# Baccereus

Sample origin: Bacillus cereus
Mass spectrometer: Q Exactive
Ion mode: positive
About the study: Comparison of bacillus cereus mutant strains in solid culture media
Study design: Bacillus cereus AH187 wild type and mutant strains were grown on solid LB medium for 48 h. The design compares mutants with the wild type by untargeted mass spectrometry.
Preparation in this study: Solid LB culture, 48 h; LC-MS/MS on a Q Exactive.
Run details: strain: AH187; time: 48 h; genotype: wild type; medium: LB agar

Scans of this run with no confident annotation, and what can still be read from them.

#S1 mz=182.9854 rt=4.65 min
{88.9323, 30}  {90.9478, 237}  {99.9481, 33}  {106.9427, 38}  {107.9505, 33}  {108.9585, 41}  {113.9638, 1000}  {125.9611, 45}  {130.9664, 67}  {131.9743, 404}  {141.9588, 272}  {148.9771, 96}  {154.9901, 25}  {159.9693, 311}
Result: Likely iron adduct ion: FeC5H7N2O2+. Estimated probability 0.91.

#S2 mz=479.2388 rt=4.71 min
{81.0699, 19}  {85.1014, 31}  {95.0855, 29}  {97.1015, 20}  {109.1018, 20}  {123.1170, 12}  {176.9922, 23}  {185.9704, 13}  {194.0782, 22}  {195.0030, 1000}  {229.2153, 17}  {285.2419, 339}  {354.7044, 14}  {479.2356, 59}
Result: Tentatively the lipid LPG 14:0 (C20H41O9P, [M+Na]+). Estimated probability 0.59.
Assigned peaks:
195.0030 C3H9NaO6P+
285.2419 C17H33O3+ loss of C3H8NaO6P
479.2356 precursor

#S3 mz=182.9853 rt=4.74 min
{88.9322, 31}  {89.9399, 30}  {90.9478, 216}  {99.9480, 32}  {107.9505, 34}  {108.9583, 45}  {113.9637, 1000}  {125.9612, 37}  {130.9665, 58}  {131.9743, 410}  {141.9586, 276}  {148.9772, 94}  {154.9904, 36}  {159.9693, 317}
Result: Likely iron adduct ion: FeC5H7N2O2+. Estimated probability 0.91.

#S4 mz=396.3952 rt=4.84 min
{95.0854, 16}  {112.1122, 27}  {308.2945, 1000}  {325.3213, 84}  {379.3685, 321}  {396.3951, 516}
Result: C24H50N3O+; most likely C24H49N3O as [M+H]+. No structure assigned. Class: Carboximidic acids and derivatives. Estimated probability 1.00.
Assigned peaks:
308.2945 C20H38NO+ loss of C4H12N2
325.3213 C20H41N2O+ loss of C4H9N
379.3685 C24H47N2O+ loss of NH3
396.3951 precursor

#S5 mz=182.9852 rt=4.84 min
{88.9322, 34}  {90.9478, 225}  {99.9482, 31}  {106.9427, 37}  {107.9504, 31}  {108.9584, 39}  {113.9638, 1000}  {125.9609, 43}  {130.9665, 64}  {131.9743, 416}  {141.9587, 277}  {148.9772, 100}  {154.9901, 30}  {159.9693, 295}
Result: Likely iron adduct ion: FeC5H7N2O2+. Estimated probability 0.91.

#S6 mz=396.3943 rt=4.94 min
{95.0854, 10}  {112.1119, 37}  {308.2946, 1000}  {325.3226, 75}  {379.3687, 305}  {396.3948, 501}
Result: C24H50N3O+; most likely C24H49N3O as [M+H]+. No structure assigned. Class: Carboximidic acids and derivatives. Estimated probability 1.00.
Assigned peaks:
308.2946 C20H38NO+ loss of C4H12N2
325.3226 C20H41N2O+ loss of C4H9N
379.3687 C24H47N2O+ loss of NH3
396.3948 precursor

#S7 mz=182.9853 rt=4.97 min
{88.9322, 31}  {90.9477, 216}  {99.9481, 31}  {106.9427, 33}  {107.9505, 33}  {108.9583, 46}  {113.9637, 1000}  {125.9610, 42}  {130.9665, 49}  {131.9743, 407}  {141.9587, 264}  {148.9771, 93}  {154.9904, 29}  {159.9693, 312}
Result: Likely iron adduct ion: FeC5H7N2O2+. Estimated probability 0.91.

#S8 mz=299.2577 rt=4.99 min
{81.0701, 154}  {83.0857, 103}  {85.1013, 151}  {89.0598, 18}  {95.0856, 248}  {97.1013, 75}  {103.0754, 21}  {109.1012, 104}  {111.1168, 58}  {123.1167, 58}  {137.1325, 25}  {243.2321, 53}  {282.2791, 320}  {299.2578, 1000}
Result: Ion formula C18H35O3+; adduct and structure open. Estimated probability 1.00.
Assigned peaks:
81.0701 C6H9+
83.0857 C6H11+
85.1013 C6H13+
95.0856 C7H11+
97.1013 C7H13+
103.0754 C5H11O2+ loss of C13H24O
109.1012 C8H13+ loss of C10H22O3
111.1168 C8H15+ loss of C10H20O3
123.1167 C9H15+ loss of C9H20O3
137.1325 C10H17+ loss of C8H18O3
243.2321 C15H31O2+ loss of C3H4O
299.2578 precursor

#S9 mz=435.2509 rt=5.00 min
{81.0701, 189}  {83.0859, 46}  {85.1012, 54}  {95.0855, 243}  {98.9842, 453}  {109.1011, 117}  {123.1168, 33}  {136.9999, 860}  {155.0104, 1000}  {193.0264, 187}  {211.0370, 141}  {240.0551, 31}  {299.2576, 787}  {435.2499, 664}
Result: Tentatively the lipid LPG 15:0 (C21H43O9P, [M+H-2H2O]+). Estimated probability 0.62.
Assigned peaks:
81.0701 C6H9+
83.0859 C6H11+
85.1012 C6H13+
95.0855 C7H11+
98.9842 H4O4P+
109.1011 C8H13+
136.9999 C3H6O4P+
155.0104 C3H8O5P+
193.0264 C6H10O5P+
211.0370 C6H12O6P+
299.2576 C18H35O3+ loss of C3H5O4P
435.2499 precursor

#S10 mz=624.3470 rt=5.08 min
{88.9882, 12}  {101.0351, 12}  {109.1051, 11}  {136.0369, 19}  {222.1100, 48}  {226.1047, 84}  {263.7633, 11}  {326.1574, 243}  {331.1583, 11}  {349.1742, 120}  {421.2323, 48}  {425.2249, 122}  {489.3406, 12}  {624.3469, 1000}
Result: C29H51N3NaO10+; most likely C29H51N3O10 as [M+Na]+. No structure assigned. This scan alone may not settle the call. Estimated probability 0.82.
Assigned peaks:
101.0351 C3H5N2O2+
136.0369 C5H7NNaO2+
222.1100 C10H17NNaO3+
226.1047 C9H17NNaO4+
349.1742 C16H26N2NaO5+
425.2249 C19H34N2NaO7+ loss of C10H17NO3
624.3469 precursor

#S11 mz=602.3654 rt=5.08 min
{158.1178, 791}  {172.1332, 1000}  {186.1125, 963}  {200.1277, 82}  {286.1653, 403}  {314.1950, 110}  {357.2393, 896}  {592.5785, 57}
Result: Best ion formula, uncertain: C29H52N3O10+. This ion alone may not settle the call. Estimated probability 0.54.
Assigned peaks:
158.1178 C8H16NO2+
172.1332 C9H18NO2+
186.1125 C9H16NO3+
200.1277 C10H18NO3+
286.1653 C14H24NO5+
314.1950 C16H28NO5+
357.2393 C18H33N2O5+

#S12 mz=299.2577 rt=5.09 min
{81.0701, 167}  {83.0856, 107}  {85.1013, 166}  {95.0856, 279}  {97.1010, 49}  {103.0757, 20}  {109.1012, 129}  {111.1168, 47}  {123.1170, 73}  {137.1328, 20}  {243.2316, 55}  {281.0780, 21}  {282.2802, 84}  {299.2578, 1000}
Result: Tentatively the lipid MG 15:0 (C18H36O4, [M+H-H2O]+). Estimated probability 0.62.
Assigned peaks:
81.0701 C6H9+
83.0856 C6H11+
85.1013 C6H13+
95.0856 C7H11+
97.1010 C7H13+
103.0757 C5H11O2+ loss of C13H24O
109.1012 C8H13+ loss of C10H22O3
111.1168 C8H15+ loss of C10H20O3
123.1170 C9H15+ loss of C9H20O3
137.1328 C10H17+ loss of C8H18O3
243.2316 C15H31O2+ loss of C3H4O
299.2578 precursor

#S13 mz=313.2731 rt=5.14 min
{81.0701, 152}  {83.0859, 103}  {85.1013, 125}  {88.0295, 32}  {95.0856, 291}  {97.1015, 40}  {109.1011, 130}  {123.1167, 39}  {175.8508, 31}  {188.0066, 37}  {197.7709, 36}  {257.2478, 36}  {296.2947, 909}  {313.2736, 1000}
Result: Ion formula C19H37O3+; adduct and structure open.

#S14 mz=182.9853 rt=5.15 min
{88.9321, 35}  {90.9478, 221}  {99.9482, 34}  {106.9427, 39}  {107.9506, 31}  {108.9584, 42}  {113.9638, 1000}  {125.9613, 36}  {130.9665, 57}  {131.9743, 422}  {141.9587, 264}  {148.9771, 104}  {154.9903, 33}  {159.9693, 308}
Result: Likely iron adduct ion: FeC5H7N2O2+. Estimated probability 0.91.

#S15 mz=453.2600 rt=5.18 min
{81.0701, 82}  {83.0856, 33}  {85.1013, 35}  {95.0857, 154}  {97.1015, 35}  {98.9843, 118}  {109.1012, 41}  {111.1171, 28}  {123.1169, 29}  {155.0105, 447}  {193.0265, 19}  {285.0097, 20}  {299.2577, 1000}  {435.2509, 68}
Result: Best ion formula, uncertain: C21H42O8P+. Class: Glycerophospholipids. Estimated probability 0.70.
Assigned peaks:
81.0701 C6H9+
95.0857 C7H11+
98.9843 H4O4P+
109.1012 C8H13+
155.0105 C3H8O5P+
299.2577 C18H35O3+ loss of C3H7O5P
435.2509 C21H40O7P+ loss of H2O

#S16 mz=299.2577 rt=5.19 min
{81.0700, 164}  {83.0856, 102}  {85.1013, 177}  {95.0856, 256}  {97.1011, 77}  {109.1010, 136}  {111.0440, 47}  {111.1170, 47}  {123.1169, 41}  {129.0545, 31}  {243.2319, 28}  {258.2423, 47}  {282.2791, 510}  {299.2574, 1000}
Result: Ion formula C18H35O3+; adduct and structure open. Estimated probability 1.00.
Assigned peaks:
81.0700 C6H9+
83.0856 C6H11+
85.1013 C6H13+
95.0856 C7H11+
97.1011 C7H13+
109.1010 C8H13+ loss of C10H22O3
111.0440 C6H7O2+ loss of C12H28O
111.1170 C8H15+ loss of C10H20O3
123.1169 C9H15+ loss of C9H20O3
129.0545 C6H9O3+ loss of C12H26
243.2319 C15H31O2+ loss of C3H4O
299.2574 precursor

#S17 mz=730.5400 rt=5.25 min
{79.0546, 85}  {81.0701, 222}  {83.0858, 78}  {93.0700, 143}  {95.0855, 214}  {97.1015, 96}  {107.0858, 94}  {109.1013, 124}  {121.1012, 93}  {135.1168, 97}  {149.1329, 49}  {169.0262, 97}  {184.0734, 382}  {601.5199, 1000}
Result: C40H77NO8P+; most likely C40H76NO8P as [M+H]+. No structure assigned. Class: Glycerophospholipids. Estimated probability 0.88.
Assigned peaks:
79.0546 C6H7+
81.0701 C6H9+
83.0858 C6H11+
93.0700 C7H9+
95.0855 C7H11+
97.1015 C7H13+
107.0858 C8H11+
109.1013 C8H13+
121.1012 C9H13+
135.1168 C10H15+
149.1329 C11H17+
169.0262 C4H10O5P+
184.0734 C5H15NO4P+
601.5199 C39H69O4+ loss of CH8NO4P
Chance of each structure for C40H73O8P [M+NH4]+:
CCC=CCC=CCC=CCCCCCCCC(=O)OC(COC(=O)CCCCCCCCCCCCCCCCC)COP(=O)(O)OC 19%
other 81%

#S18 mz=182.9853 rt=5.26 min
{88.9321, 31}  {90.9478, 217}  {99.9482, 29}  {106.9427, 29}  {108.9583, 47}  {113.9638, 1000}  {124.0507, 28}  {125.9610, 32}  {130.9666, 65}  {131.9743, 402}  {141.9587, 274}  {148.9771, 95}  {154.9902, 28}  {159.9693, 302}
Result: Likely iron adduct ion: FeC5H7N2O2+. Estimated probability 0.91.

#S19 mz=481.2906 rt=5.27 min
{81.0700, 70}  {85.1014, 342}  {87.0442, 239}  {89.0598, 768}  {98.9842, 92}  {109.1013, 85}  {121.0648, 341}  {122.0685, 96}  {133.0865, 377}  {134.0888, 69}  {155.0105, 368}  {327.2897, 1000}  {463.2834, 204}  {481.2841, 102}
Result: Best ion formula, uncertain: C23H46O8P+. This scan alone may not settle the call. Estimated probability 0.73.
Assigned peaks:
81.0700 C6H9+
85.1014 C6H13+
87.0442 C4H7O2+
89.0598 C4H9O2+
98.9842 H4O4P+
109.1013 C8H13+
121.0648 C8H9O+
133.0865 C6H13O3+
155.0105 C3H8O5P+
327.2897 C20H39O3+ loss of C3H7O5P
463.2834 C23H44O7P+ loss of H2O

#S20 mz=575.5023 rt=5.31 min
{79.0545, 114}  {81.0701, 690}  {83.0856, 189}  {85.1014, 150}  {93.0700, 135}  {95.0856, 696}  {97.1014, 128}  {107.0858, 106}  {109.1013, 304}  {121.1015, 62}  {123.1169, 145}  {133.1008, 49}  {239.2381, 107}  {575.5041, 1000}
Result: Best ion formula, uncertain: C37H67O4+. The call may need more than this one scan. Estimated probability 0.65.
Assigned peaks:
79.0545 C6H7+
81.0701 C6H9+
83.0856 C6H11+
85.1014 C6H13+
93.0700 C7H9+
95.0856 C7H11+
97.1014 C7H13+
107.0858 C8H11+
109.1013 C8H13+
121.1015 C9H13+
123.1169 C9H15+
133.1008 C10H13+
239.2381 C16H31O+
575.5041 precursor

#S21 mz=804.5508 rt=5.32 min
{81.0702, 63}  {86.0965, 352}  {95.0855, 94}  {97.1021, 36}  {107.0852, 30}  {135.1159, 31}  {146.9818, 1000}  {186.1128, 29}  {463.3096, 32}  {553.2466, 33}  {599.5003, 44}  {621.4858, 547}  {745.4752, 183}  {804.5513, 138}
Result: Tentatively the lipid PC 36:4 (C44H80NO8P, [M+Na]+). Estimated probability 0.58.
Assigned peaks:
81.0702 C6H9+
86.0965 C5H12N+
95.0855 C7H11+
146.9818 C2H5NaO4P+
599.5003 C37H68NaO4+
745.4752 C41H71NaO8P+ loss of C3H9N
804.5513 precursor

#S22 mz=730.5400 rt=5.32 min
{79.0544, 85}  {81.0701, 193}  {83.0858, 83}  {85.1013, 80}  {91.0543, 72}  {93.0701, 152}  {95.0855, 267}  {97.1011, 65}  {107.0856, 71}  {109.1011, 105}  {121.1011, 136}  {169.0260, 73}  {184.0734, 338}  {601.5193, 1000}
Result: C40H77NO8P+; most likely C40H76NO8P as [M+H]+. No structure assigned. Class: Glycerophospholipids. Estimated probability 0.89.
Assigned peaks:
79.0544 C6H7+
81.0701 C6H9+
83.0858 C6H11+
85.1013 C6H13+
91.0543 C7H7+
93.0701 C7H9+
95.0855 C7H11+
97.1011 C7H13+
107.0856 C8H11+
109.1011 C8H13+
121.1011 C9H13+
169.0260 C4H10O5P+
184.0734 C5H15NO4P+
601.5193 C39H69O4+ loss of CH8NO4P
Chance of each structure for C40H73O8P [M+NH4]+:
CCC=CCC=CCC=CCCCCCCCC(=O)OC(COC(=O)CCCCCCCCCCCCCCCCC)COP(=O)(O)OC 19%
other 81%

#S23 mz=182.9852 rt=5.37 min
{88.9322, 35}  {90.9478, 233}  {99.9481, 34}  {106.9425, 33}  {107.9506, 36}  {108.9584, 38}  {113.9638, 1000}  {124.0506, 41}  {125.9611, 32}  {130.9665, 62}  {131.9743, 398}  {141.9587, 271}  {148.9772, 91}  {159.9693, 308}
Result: Likely iron adduct ion: FeC5H7N2O2+. Estimated probability 0.91.

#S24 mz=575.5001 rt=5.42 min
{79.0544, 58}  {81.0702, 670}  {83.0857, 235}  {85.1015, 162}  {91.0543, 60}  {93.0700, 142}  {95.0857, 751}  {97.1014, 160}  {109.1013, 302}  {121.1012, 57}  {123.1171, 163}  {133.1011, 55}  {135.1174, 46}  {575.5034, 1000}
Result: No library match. Candidate ion formulas, none certain: C32H67N2O6+, score 0.50. By mass alone: 135.1174 C10H15+, 133.1011 C10H13+, 123.1171 C9H15+, 121.1012 C9H13+, 109.1013 C8H13+, 97.1014 C7H13+, 95.0857 C7H11+, 93.0700 C7H9+, 91.0543 C7H7+, 85.1015 C6H13+, 83.0857 C6H11+, 81.0702 C6H9+, 79.0544 C6H7+.

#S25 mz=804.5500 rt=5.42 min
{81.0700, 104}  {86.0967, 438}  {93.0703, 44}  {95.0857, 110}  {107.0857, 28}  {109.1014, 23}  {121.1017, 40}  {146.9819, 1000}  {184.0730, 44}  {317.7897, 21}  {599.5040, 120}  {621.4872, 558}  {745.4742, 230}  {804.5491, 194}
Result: Tentatively the lipid PC 36:4 (C44H80NO8P, [M+Na]+). Estimated probability 0.59.
Assigned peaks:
81.0700 C6H9+
86.0967 C5H12N+
93.0703 C7H9+
95.0857 C7H11+
121.1017 C9H13+
146.9819 C2H5NaO4P+
804.5491 precursor

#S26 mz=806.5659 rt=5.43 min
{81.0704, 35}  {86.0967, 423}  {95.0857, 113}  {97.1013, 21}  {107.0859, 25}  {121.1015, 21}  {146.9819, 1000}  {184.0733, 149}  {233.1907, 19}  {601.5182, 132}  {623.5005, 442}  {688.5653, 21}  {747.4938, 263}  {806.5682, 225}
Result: C44H82NNaO8P+; most likely C44H82NO8P as [M+Na]+. No structure assigned. Class: Glycerophospholipids. Estimated probability 0.82.
Assigned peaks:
86.0967 C5H12N+
95.0857 C7H11+
146.9819 C2H5NaO4P+
747.4938 C41H73NaO8P+ loss of C3H9N
806.5682 precursor

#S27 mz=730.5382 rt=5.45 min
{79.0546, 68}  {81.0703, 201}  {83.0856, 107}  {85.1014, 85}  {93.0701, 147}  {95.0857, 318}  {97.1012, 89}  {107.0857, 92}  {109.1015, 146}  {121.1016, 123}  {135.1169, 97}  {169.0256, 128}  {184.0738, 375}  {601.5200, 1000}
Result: C40H77NO8P+; most likely C40H76NO8P as [M+H]+. No structure assigned. Class: Glycerophospholipids. Estimated probability 0.89.
Assigned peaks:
79.0546 C6H7+
81.0703 C6H9+
83.0856 C6H11+
85.1014 C6H13+
93.0701 C7H9+
95.0857 C7H11+
97.1012 C7H13+
107.0857 C8H11+
109.1015 C8H13+
121.1016 C9H13+
135.1169 C10H15+
169.0256 C4H10O5P+
184.0738 C5H15NO4P+
601.5200 C39H69O4+ loss of CH8NO4P
Chance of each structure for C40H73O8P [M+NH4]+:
CCC=CCC=CCC=CCCCCCCCC(=O)OC(COC(=O)CCCCCCCCCCCCCCCCC)COP(=O)(O)OC 19%
other 81%

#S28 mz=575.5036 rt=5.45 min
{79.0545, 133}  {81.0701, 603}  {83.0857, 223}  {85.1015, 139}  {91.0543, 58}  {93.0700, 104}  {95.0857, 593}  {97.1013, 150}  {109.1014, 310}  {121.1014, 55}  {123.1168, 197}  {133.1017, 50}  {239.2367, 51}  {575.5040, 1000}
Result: Best ion formula, uncertain: C37H67O4+. The call may need more than this one scan. Estimated probability 0.73.
Assigned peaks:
79.0545 C6H7+
81.0701 C6H9+
83.0857 C6H11+
85.1015 C6H13+
91.0543 C7H7+
93.0700 C7H9+
95.0857 C7H11+
97.1013 C7H13+
109.1014 C8H13+
121.1014 C9H13+
123.1168 C9H15+
133.1017 C10H13+
239.2367 C16H31O+
575.5040 precursor

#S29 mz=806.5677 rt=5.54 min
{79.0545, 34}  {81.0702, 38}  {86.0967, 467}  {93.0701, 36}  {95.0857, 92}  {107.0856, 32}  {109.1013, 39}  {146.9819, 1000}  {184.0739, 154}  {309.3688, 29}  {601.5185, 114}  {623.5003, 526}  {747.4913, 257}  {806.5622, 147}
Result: C44H82NNaO8P+; most likely C44H82NO8P as [M+Na]+. No structure assigned. Class: Glycerophospholipids. Estimated probability 0.81.
Assigned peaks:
86.0967 C5H12N+
95.0857 C7H11+
146.9819 C2H5NaO4P+
747.4913 C41H73NaO8P+ loss of C3H9N
806.5622 precursor
